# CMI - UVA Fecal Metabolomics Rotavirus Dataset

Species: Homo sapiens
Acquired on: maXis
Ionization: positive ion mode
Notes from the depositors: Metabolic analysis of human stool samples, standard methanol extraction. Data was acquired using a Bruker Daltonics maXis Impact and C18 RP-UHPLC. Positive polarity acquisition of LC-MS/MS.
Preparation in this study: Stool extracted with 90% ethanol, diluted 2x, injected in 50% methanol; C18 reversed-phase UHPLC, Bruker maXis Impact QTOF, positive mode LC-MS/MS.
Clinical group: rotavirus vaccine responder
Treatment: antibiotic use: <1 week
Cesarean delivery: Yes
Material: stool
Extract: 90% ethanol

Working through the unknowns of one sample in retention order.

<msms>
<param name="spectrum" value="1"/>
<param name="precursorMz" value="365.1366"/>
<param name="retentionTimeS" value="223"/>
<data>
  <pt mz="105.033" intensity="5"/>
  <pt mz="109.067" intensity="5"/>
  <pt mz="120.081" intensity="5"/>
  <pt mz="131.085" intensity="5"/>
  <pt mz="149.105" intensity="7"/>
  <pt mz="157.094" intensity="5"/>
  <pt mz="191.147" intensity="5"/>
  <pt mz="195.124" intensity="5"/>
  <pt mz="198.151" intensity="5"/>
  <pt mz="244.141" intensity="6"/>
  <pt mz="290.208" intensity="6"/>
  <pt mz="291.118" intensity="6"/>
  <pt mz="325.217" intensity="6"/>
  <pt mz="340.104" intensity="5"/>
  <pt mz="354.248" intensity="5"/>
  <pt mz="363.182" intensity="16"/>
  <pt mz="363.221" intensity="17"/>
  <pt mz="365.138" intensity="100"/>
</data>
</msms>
Small ions: 120.081 C8H10N+.

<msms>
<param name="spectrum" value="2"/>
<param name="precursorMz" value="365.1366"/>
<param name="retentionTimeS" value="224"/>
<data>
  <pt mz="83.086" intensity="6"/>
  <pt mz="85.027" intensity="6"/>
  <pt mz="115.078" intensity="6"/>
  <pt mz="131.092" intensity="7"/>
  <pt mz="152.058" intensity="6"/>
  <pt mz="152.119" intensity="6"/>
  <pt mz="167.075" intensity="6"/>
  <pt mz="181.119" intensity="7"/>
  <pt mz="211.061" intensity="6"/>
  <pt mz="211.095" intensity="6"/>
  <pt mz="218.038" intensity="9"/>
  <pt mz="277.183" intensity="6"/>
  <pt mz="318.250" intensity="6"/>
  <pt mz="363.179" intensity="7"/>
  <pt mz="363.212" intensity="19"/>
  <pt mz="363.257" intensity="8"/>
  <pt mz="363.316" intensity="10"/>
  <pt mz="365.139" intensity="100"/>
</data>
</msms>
Small ions: 83.086 C6H11+.

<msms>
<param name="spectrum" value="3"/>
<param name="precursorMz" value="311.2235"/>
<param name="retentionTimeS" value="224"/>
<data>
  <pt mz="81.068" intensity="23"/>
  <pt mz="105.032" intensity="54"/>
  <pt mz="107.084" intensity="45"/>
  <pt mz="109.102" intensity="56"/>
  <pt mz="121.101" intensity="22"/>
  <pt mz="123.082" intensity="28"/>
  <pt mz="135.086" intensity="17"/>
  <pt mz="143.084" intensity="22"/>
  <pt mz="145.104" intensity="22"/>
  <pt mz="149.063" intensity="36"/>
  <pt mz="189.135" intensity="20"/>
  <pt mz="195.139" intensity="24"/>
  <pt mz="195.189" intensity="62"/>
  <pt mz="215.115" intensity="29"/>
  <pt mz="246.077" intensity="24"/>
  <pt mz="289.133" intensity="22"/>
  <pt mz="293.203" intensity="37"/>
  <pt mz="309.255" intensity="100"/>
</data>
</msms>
The ion is C18H31O4+. A better scan would help confirm this. Some main peaks are unassigned, so the spectrum may be mixed.

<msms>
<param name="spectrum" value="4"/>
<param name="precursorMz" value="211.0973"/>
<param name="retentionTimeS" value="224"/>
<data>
  <pt mz="81.033" intensity="6" annotation="C5H5O+ (C6H10O3 lost)"/>
  <pt mz="81.064" intensity="4"/>
  <pt mz="94.066" intensity="3"/>
  <pt mz="95.086" intensity="8" annotation="C7H11+ (C4H4O4 lost)"/>
  <pt mz="99.042" intensity="5"/>
  <pt mz="105.033" intensity="48" annotation="C7H5O+ (C4H10O3 lost)"/>
  <pt mz="106.036" intensity="4"/>
  <pt mz="107.069" intensity="3"/>
  <pt mz="119.088" intensity="5"/>
  <pt mz="135.119" intensity="4"/>
  <pt mz="137.096" intensity="4"/>
  <pt mz="149.059" intensity="100" annotation="C9H9O2+ (C2H6O2 lost)"/>
  <pt mz="150.062" intensity="9"/>
  <pt mz="155.106" intensity="11" annotation="C9H15O2+ (C2O2 lost)"/>
  <pt mz="157.103" intensity="4"/>
  <pt mz="169.077" intensity="3"/>
  <pt mz="189.079" intensity="3"/>
  <pt mz="193.124" intensity="9"/>
</data>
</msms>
Ion C11H15O4+, likely [M+H]+ of C11H14O4; structure open. A better scan would help confirm this. Confidence 0.89.
Ranked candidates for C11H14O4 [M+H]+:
- 2-(2-Hydroxyethoxy)ethyl benzoate, O=C(OCCOCCO)c1ccccc1 31%
- 2-(methoxymethoxy)ethyl benzoate, COCOCCOC(=O)c1ccccc1 21%
- something else 48%

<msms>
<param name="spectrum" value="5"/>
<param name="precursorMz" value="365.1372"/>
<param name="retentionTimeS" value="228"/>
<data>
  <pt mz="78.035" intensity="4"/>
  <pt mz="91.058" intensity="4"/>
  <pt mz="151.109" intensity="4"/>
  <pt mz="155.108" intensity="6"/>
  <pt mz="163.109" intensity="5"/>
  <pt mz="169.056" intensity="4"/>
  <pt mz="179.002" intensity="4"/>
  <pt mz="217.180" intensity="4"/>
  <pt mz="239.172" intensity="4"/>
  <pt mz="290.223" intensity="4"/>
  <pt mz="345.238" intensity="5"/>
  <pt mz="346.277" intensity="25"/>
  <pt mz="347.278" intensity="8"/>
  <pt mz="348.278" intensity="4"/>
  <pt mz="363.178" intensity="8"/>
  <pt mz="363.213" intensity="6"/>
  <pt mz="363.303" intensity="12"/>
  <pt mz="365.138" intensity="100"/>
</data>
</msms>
Tentative composition C20H22NaO5+. A better scan would help confirm this.

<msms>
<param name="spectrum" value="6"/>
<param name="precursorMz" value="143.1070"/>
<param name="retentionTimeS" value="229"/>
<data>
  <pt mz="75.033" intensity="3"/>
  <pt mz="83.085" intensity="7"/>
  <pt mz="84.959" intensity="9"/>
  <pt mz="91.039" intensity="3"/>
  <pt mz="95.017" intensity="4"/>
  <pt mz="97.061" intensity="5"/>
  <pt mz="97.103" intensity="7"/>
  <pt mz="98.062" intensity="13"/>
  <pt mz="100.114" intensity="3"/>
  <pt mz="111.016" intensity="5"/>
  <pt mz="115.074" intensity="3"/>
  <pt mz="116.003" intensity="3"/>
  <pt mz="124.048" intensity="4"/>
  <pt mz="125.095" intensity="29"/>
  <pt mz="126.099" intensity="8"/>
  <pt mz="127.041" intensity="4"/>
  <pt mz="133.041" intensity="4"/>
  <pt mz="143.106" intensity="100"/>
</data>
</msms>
The ion is C8H15O2+.

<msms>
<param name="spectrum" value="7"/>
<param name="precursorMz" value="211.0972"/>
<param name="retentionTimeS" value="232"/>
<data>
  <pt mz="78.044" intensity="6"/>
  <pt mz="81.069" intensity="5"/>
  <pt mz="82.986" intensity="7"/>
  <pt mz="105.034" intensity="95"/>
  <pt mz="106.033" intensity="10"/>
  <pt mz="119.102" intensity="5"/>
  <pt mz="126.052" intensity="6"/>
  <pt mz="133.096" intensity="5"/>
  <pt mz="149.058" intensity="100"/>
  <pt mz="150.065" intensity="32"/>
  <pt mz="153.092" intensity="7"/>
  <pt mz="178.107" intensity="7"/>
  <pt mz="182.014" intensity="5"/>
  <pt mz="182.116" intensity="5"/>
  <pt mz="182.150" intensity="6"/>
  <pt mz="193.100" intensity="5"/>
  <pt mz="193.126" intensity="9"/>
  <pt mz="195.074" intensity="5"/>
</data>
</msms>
The ion is C11H15O4+. A better scan would help confirm this. Some main peaks are unassigned, so the spectrum may be mixed.

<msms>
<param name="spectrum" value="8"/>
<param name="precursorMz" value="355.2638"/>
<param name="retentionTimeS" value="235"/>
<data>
  <pt mz="81.069" intensity="9"/>
  <pt mz="93.069" intensity="8"/>
  <pt mz="105.069" intensity="10"/>
  <pt mz="107.086" intensity="14" annotation="C8H11+"/>
  <pt mz="119.085" intensity="10" annotation="C9H11+"/>
  <pt mz="133.102" intensity="12" annotation="C10H13+"/>
  <pt mz="135.116" intensity="11" annotation="C10H15+"/>
  <pt mz="143.086" intensity="10" annotation="C11H11+"/>
  <pt mz="145.101" intensity="14" annotation="C11H13+"/>
  <pt mz="147.118" intensity="10" annotation="C11H15+"/>
  <pt mz="159.117" intensity="9" annotation="C12H15+ (C12H20O2 lost)"/>
  <pt mz="161.131" intensity="8"/>
  <pt mz="213.164" intensity="10" annotation="C16H21+ (C8H14O2 lost)"/>
  <pt mz="239.180" intensity="15" annotation="C18H23+ (C6H12O2 lost)"/>
  <pt mz="247.167" intensity="9"/>
  <pt mz="259.170" intensity="9" annotation="C17H23O2+ (C7H12 lost)"/>
  <pt mz="353.154" intensity="11"/>
  <pt mz="355.265" intensity="100" annotation="precursor"/>
</data>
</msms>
Ion C24H35O2+, likely [M+H-2H2O]+ of C24H38O4; structure open. Likely class: Steroids and steroid derivatives. Confidence 0.74.
Ranked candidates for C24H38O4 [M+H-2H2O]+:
- Apocholic acid, CC(CCC(=O)O)C1CCC2=C3CCC4CC(O)CCC4(C)C3CC(O)C21C 16%
- CC(CCC(=O)O)C1CCC2C3C(O)CC4CCC=CC4(C)C3CC(O)C12C 10%
- something else 74%
